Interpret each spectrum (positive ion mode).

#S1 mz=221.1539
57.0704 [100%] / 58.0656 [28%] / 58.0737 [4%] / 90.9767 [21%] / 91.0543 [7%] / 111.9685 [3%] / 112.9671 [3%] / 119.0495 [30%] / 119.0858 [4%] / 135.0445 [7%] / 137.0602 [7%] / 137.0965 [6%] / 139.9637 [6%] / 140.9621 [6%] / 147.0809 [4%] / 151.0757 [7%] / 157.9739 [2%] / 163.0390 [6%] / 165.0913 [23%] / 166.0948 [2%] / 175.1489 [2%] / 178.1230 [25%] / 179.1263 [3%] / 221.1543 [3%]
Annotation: Likely 2,6-Di-tert-butyl-1,4-benzoquinone, CC(C)(C)C1=CC(=O)C=C(C(C)(C)C)C1=O (C14H20O2, [M+H]+). (p = 0.83). Eluted at 5.3 min.
Fragment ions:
57.0704 = C4H9+
91.0543 = C7H7+
119.0495 = C8H7O+
135.0445 = C8H7O2+ (C6H14 lost)
137.0602 = C8H9O2+ (C6H12 lost)
137.0965 = C9H13O+ (C5H8O lost)
151.0757 = C9H11O2+ (C5H10 lost)
165.0913 = C10H13O2+ (C4H8 lost)
221.1543 = precursor
Possible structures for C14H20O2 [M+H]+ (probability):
2,6-Di-tert-butyl-1,4-benzoquinone, CC(C)(C)C1=CC(=O)C=C(C(C)(C)C)C1=O, p=0.83
CC(C)(C)C1=CC(=O)C(C(C)(C)C)=CC1=O, p=0.07
other, p=0.10

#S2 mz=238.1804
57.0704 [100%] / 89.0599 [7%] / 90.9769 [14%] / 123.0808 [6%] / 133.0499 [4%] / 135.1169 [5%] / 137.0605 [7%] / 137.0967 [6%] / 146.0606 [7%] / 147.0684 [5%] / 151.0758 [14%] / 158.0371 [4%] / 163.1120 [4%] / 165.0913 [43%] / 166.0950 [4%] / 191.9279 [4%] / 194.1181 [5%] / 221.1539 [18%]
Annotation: Tentatively 2,6-Di-tert-butyl-1,4-benzoquinone, CC(C)(C)C1=CC(=O)C=C(C(C)(C)C)C1=O (C14H20O2, [M+NH4]+). (p = 0.62). Eluted at 5.3 min.
Fragment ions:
57.0704 = C4H9+
123.0808 = C8H11O+
135.1169 = C10H15+
137.0605 = C8H9O2+
137.0967 = C9H13O+
151.0758 = C9H11O2+ (C5H13N lost)
163.1120 = C11H15O+ (C3H9NO lost)
165.0913 = C10H13O2+ (C4H11N lost)
194.1181 = C11H16NO2+ (C3H8 lost)
221.1539 = C14H21O2+ (NH3 lost)
Possible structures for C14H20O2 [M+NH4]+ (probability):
2,6-Di-tert-butyl-1,4-benzoquinone, CC(C)(C)C1=CC(=O)C=C(C(C)(C)C)C1=O, p=0.62
CC(C)(C)C1=CC(=O)C(C(C)(C)C)=CC1=O, p=0.12
other, p=0.26

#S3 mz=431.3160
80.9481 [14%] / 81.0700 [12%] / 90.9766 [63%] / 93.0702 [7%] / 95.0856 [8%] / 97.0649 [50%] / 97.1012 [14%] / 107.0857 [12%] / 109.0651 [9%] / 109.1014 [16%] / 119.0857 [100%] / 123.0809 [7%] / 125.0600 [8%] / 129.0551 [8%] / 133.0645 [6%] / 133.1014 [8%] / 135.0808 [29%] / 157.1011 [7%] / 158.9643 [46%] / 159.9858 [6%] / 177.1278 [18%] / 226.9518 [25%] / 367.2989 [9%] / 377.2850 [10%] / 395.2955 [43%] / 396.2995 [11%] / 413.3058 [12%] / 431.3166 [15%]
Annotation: [M+H]+ of C27H42O4; a weak lead is CC(CCCC(C)C1CCC2C3C(O)CC4=CC(=O)CCC4(C)C3CCC12C)C(=O)O or something close to it. (p = 0.55). Eluted at 5.3 min.
Fragment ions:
81.0700 = C6H9+
93.0702 = C7H9+
95.0856 = C7H11+
97.0649 = C6H9O+
97.1012 = C7H13+
107.0857 = C8H11+
109.0651 = C7H9O+
109.1014 = C8H13+
119.0857 = C9H11+
123.0809 = C8H11O+
125.0600 = C7H9O2+
129.0551 = C6H9O3+
133.0645 = C9H9O+
133.1014 = C10H13+
135.0808 = C9H11O+
157.1011 = C12H13+
177.1278 = C12H17O+
367.2989 = C26H39O+ (CH2O2 + H2O lost)
377.2850 = C27H37O+ (3 H2O lost)
395.2955 = C27H39O2+ (2 H2O lost)
413.3058 = C27H41O3+ (H2O lost)
431.3166 = precursor
Possible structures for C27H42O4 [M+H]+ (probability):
CC(CCCC(C)C1CCC2C3C(O)CC4=CC(=O)CCC4(C)C3CCC12C)C(=O)O, p=0.22
CCCCCCCC(=O)OC1CCC2C3C(O)CC4=CC(=O)CCC4(C)C3CCC12C, p=0.05
other, p=0.73

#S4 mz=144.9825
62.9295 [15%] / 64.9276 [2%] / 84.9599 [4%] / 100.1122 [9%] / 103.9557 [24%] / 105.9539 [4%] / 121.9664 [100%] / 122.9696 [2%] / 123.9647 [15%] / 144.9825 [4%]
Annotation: Reads as inorganic or metal-containing ion. (p = 0.80). Eluted at 5.3 min.

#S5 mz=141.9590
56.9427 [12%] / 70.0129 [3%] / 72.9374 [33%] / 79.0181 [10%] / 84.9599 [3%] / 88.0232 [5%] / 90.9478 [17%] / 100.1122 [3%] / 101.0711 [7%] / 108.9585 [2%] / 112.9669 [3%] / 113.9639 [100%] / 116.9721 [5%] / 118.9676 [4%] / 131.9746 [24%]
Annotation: Reads as inorganic or metal-containing ion. (p = 0.80). Eluted at 5.3 min.

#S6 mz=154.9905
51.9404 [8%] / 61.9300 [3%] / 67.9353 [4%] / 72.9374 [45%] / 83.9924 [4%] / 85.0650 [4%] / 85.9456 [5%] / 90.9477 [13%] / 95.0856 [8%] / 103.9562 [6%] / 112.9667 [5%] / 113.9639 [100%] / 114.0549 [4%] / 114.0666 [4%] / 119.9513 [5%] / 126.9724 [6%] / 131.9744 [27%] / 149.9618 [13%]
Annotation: Reads as inorganic or metal-containing ion. (p = 0.80). Eluted at 5.4 min.

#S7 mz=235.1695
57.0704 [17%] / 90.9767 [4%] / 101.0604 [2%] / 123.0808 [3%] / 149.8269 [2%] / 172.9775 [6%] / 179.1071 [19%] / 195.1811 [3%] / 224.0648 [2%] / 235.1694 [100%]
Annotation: Likely 3,5-Ditert-butyl-4-hydroxybenzaldehyde, CC(C)(C)c1cc(C=O)cc(C(C)(C)C)c1O (C15H22O2, [M+H]+). (p = 0.83). Eluted at 5.4 min.
Fragment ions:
57.0704 = C4H9+
101.0604 = C5H9O2+
123.0808 = C8H11O+
179.1071 = C11H15O2+ (C4H8 lost)
235.1694 = precursor
Possible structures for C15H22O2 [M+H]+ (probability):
3,5-Ditert-butyl-4-hydroxybenzaldehyde, CC(C)(C)c1cc(C=O)cc(C(C)(C)C)c1O, p=0.83
3,5-Di-tert-butylsalicylaldehyde, CC(C)(C)c1cc(C=O)c(O)c(C(C)(C)C)c1, p=0.08
other, p=0.09

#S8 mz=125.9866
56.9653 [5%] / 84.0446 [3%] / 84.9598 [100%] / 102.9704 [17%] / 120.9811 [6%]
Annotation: Likely calcium adduct ion: CaC3H4NO2+. (p = 0.65). Eluted at 5.4 min.

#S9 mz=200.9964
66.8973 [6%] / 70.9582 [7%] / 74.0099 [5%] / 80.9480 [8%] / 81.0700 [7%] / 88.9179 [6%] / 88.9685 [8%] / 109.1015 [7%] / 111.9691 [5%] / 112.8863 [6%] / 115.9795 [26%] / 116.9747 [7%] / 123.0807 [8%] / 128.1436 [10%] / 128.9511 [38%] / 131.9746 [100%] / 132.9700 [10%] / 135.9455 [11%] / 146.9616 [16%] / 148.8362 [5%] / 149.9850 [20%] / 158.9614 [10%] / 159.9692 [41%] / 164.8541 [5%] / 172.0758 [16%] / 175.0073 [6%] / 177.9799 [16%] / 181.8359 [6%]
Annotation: Reads as inorganic or metal-containing ion. (p = 0.80). Eluted at 5.4 min.

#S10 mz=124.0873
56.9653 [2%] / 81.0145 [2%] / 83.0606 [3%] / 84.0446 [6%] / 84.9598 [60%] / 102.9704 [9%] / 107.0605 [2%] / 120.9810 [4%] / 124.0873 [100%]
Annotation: Tentative composition C6H10N3+. Possibly formed in the source. Eluted at 5.5 min.

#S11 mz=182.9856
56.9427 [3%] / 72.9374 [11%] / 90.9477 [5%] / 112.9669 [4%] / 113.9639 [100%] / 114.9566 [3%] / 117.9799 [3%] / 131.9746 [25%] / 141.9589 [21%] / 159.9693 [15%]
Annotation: Reads as inorganic or metal-containing ion. (p = 0.80). Eluted at 5.5 min.

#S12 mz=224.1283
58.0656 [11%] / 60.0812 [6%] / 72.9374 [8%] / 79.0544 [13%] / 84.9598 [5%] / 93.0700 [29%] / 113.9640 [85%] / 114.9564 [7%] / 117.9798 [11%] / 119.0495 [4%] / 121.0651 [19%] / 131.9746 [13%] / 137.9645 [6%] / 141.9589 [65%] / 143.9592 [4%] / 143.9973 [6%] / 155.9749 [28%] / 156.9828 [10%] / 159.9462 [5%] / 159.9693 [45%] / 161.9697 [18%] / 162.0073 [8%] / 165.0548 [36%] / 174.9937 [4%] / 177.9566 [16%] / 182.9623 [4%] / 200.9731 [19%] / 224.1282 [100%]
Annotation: The ion is C12H18NO3+. A better scan would help confirm this. Much of the strong signal is not assigned to this ion. Eluted at 5.6 min.

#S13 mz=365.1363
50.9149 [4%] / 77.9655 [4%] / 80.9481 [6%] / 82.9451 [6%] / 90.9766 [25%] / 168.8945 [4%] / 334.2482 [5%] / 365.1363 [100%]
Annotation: The ion is C20H22NaO5+. Another ion of the same compound would help confirm this. Eluted at 5.6 min.

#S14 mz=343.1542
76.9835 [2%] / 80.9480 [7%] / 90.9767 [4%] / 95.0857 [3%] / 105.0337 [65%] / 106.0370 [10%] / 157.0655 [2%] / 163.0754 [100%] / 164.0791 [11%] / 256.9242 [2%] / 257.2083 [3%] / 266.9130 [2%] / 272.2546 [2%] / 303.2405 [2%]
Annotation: Tentatively Di(propylene glycol) dibenzoate, CC(COCC(C)OC(=O)c1ccccc1)OC(=O)c1ccccc1 (C20H22O5, [M+H]+). Class: Benzene and substituted derivatives. (p = 0.60). Eluted at 5.6 min.
Fragment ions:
105.0337 = C7H5O+
163.0754 = C10H11O2+
Possible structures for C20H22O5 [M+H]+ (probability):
Di(propylene glycol) dibenzoate, CC(COCC(C)OC(=O)c1ccccc1)OC(=O)c1ccccc1, p=0.60
2-(2-benzoyloxypropoxy)propyl benzoate, CC(COC(=O)c1ccccc1)OCC(C)OC(=O)c1ccccc1, p=0.11
3-(3-benzoyloxypropoxy)propyl benzoate, O=C(OCCCOCCCOC(=O)c1ccccc1)c1ccccc1, p=0.10
2-(1-benzoyloxypropan-2-yloxy)propyl benzoate, CC(COC(=O)c1ccccc1)OC(C)COC(=O)c1ccccc1, p=0.09
other, p=0.10

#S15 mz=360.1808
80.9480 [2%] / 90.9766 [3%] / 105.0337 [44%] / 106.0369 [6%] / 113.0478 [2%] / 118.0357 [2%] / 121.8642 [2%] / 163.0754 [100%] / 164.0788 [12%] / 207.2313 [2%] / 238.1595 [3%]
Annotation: Tentatively Di(propylene glycol) dibenzoate, CC(COCC(C)OC(=O)c1ccccc1)OC(=O)c1ccccc1 (C20H22O5, [M+NH4]+). Class: Benzene and substituted derivatives. (p = 0.63). Eluted at 5.6 min.
Fragment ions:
105.0337 = C7H5O+
163.0754 = C10H11O2+
Possible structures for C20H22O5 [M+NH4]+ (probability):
Di(propylene glycol) dibenzoate, CC(COCC(C)OC(=O)c1ccccc1)OC(=O)c1ccccc1, p=0.63
2-(2-benzoyloxypropoxy)propyl benzoate, CC(COC(=O)c1ccccc1)OCC(C)OC(=O)c1ccccc1, p=0.14
2-(1-benzoyloxypropan-2-yloxy)propyl benzoate, CC(COC(=O)c1ccccc1)OC(C)COC(=O)c1ccccc1, p=0.06
3-(3-benzoyloxypropoxy)propyl benzoate, O=C(OCCCOCCCOC(=O)c1ccccc1)c1ccccc1, p=0.04
other, p=0.13

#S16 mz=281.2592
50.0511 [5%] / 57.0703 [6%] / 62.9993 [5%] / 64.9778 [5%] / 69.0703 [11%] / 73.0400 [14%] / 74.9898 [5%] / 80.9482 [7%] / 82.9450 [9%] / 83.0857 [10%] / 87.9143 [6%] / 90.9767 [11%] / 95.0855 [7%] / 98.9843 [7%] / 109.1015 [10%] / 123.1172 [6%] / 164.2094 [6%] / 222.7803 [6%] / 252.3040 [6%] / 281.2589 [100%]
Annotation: Tentative composition C17H33N2O+. Eluted at 5.6 min.

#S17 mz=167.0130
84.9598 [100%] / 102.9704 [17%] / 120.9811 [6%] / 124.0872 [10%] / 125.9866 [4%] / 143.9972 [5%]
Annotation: Reads as inorganic or metal-containing ion. (p = 0.80). Eluted at 5.6 min.

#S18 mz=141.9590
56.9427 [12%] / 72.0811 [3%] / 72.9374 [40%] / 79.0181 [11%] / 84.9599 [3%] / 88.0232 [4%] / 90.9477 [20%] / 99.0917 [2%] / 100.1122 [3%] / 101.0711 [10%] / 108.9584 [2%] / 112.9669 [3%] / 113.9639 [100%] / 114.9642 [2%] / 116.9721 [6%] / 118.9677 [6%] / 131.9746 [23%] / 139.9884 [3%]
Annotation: Reads as inorganic or metal-containing ion. (p = 0.80). Eluted at 5.7 min.

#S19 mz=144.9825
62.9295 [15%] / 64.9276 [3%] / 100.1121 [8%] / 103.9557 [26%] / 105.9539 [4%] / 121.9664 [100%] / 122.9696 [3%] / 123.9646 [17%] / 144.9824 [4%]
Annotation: Reads as inorganic or metal-containing ion. (p = 0.80). Eluted at 5.7 min.
